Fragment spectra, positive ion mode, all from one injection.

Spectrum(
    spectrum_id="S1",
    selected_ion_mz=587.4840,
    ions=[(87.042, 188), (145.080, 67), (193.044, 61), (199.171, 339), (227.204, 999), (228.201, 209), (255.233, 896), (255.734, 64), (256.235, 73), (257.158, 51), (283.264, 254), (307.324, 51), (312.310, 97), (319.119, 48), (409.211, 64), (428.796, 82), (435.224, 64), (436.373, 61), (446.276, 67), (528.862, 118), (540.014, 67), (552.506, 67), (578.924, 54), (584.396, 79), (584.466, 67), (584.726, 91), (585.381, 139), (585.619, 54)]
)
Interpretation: Best ion formula, uncertain: C34H67O7+. This scan alone may not settle the call. tR 9.6 min.

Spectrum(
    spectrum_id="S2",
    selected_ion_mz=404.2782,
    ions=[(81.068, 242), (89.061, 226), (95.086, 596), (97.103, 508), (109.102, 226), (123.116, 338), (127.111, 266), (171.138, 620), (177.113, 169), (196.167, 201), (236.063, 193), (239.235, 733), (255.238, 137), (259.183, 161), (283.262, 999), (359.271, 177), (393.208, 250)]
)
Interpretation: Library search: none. Formula: undetermined. By mass alone: 171.138 C10H19O2+, 123.116 C9H15+, 109.102 C8H13+. tR 7.4 min.

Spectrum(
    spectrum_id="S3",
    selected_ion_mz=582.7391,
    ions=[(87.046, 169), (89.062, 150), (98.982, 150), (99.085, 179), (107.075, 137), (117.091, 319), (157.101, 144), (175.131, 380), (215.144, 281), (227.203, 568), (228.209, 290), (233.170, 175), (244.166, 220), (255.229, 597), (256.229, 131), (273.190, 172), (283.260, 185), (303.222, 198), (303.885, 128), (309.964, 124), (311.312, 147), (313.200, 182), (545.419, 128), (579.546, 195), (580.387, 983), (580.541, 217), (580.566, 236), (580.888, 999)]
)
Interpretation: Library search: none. Formula: undetermined. By mass alone: 157.101 C12H13+, 117.091 C6H13O2+. tR 9.0 min.

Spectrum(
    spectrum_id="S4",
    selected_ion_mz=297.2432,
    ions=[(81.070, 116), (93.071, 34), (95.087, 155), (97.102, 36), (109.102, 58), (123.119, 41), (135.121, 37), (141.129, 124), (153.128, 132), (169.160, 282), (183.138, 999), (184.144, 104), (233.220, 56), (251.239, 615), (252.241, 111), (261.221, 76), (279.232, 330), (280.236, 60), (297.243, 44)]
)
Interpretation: The ion is C18H33O3+. This scan alone may not settle the call. Confidence 0.98. tR 6.3 min.
Assigned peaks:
- 81.070 = C6H9+
- 109.102 = C8H13+
- 153.128 = C10H17O+
- 183.138 = C11H19O2+
- 261.221 = C18H29O+ loss of 2 H2O
- 279.232 = C18H31O2+ loss of H2O
- 297.243 = C18H33O3+ precursor

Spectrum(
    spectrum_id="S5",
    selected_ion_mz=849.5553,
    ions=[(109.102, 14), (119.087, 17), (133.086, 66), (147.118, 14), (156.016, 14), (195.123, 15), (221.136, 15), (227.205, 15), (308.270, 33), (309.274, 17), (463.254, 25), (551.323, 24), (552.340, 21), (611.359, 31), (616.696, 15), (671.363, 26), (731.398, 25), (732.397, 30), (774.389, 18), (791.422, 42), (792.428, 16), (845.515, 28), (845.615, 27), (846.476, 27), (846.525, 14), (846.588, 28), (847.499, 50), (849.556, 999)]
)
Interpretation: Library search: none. Formula: undetermined. By mass alone: 109.102 C8H13+. tR 6.6 min.

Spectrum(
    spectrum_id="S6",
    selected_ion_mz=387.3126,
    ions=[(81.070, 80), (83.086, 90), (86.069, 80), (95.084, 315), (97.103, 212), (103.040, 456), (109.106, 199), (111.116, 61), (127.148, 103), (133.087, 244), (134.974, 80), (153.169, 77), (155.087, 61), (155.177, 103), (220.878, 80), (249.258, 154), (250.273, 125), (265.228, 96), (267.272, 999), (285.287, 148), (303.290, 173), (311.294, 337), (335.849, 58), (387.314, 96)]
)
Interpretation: Best ion formula, uncertain: C22H43O5+. This scan alone may not settle the call. Much of the strong signal is not assigned to this ion. tR 8.0 min.

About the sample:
Organism or sample type: Homo sapiens
Acquired on: maXis impact HD
Sample: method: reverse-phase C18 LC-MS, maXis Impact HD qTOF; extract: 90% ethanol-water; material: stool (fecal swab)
Dataset: American Gut Phase 1 - Metabolomics
Keywords: human, stool, fecal, metabolome
